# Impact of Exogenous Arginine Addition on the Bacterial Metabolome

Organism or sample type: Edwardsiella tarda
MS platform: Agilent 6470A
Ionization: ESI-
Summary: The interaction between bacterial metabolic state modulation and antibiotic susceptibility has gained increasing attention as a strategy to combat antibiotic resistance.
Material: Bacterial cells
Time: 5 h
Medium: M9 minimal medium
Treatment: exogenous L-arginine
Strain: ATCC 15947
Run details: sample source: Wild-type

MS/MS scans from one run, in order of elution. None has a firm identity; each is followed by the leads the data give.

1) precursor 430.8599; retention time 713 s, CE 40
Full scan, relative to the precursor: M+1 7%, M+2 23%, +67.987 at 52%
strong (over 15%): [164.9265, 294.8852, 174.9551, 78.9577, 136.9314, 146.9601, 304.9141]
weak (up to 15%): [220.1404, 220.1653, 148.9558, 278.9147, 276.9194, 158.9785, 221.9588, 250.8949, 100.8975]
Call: Reads as inorganic or metal-containing ion. Estimated probability 0.80.

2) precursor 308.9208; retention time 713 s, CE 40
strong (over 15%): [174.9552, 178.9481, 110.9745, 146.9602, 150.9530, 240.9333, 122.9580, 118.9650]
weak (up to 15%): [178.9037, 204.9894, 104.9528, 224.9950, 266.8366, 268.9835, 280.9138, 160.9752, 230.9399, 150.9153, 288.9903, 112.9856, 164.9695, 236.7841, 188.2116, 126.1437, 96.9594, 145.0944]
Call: Reads as inorganic or metal-containing ion. Estimated probability 0.80. The spectrum may be mixed.

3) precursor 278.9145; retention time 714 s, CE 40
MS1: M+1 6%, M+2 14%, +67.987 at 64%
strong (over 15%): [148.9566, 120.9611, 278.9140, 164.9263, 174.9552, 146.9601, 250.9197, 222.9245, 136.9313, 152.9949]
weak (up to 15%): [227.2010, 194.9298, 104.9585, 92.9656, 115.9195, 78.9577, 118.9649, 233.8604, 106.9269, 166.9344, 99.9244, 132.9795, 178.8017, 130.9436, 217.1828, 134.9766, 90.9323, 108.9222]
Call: Reads as inorganic or metal-containing ion. Estimated probability 0.80.

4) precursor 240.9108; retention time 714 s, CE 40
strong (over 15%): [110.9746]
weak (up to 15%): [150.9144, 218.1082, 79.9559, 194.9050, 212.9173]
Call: Reads as inorganic or metal-containing ion. Estimated probability 0.80. The spectrum may be mixed.

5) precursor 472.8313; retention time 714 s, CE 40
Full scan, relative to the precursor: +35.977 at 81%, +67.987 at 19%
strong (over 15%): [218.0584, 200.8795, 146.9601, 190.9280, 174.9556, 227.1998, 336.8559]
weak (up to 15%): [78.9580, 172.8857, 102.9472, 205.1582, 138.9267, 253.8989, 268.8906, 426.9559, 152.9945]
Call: Reads as inorganic or metal-containing ion. Estimated probability 0.65.

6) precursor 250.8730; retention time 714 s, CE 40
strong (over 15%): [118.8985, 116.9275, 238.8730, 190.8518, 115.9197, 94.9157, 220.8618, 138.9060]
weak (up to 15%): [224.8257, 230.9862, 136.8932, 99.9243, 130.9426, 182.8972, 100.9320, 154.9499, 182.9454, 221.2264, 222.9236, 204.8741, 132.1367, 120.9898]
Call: Reads as inorganic or metal-containing ion. Estimated probability 0.80. The spectrum may be mixed.

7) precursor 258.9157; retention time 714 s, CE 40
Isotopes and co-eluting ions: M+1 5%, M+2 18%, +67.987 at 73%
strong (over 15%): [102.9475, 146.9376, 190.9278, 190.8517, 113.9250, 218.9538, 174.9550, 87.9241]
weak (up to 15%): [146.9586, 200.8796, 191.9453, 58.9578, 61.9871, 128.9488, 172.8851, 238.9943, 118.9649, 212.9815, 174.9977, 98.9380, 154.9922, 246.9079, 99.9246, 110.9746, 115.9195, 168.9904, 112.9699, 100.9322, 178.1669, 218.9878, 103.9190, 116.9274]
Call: Reads as inorganic or metal-containing ion. Estimated probability 0.80.

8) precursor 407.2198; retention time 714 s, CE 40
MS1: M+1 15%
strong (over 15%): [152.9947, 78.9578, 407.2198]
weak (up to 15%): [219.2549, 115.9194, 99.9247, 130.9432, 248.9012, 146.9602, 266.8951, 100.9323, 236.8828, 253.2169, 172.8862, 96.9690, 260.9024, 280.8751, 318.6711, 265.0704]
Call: A weak lead: LPA 16:1, C19H37O7P, [M-H]-. Estimated probability 0.57.
Peaks:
- m/z 78.9578 O3P-
- m/z 152.9947 C3H6O5P-
- m/z 407.2198 C19H36O7P- precursor

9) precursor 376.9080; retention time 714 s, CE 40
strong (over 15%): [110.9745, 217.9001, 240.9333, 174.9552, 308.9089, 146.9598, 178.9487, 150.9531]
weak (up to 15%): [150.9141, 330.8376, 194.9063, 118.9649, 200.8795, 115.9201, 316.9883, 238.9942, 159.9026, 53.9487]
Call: Reads as inorganic or metal-containing ion. Estimated probability 0.80. The spectrum may be mixed.

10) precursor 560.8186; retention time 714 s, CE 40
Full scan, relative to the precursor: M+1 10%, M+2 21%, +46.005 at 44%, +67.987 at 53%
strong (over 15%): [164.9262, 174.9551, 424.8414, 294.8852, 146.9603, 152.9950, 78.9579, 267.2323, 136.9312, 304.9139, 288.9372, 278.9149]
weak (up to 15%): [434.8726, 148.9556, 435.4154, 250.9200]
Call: Reads as inorganic or metal-containing ion. Estimated probability 0.80.

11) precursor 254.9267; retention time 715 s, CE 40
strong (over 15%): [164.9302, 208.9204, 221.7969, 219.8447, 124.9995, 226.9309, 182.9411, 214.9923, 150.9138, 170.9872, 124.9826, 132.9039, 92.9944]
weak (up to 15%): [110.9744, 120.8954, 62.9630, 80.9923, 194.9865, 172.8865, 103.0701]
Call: Reads as inorganic or metal-containing ion. Estimated probability 0.80. The spectrum may be mixed.

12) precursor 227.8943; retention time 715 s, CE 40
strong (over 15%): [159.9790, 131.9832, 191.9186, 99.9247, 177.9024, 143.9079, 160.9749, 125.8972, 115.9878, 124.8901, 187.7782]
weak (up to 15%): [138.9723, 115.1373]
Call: Reads as inorganic or metal-containing ion. Estimated probability 0.80. The spectrum may be mixed.

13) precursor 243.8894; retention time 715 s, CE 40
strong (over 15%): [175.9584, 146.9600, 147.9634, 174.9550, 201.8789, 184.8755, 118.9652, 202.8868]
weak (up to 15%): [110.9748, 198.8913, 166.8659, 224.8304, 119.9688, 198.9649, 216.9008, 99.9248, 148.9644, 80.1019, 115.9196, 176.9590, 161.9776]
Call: Reads as inorganic or metal-containing ion. Estimated probability 0.80. The spectrum may be mixed.

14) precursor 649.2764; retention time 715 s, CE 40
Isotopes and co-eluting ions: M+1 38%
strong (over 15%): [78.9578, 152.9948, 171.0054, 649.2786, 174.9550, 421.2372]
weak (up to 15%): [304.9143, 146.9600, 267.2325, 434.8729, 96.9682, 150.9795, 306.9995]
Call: Best ion formula, uncertain: C26H51O14P2-. Estimated probability 0.55.
Peaks:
- m/z 78.9578 O3P-
- m/z 96.9682 H2O4P-
- m/z 152.9948 C3H6O5P-
- m/z 171.0054 C3H8O6P-
- m/z 174.9550 CH5O6P2-
- m/z 267.2325 C17H31O2-
- m/z 649.2786 C26H51O14P2- precursor

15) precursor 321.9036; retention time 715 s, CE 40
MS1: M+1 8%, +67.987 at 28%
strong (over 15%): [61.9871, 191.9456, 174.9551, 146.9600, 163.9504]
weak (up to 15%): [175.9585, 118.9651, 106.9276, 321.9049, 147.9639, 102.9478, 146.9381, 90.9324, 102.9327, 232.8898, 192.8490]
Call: Reads as inorganic or metal-containing ion. Estimated probability 0.80.

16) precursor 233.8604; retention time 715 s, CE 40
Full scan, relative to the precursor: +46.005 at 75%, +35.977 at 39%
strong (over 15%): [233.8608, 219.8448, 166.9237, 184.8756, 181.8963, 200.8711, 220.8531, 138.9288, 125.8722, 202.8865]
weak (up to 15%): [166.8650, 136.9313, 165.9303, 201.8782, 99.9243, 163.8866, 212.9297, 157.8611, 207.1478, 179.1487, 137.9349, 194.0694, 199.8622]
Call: Reads as inorganic or metal-containing ion. Estimated probability 0.80.
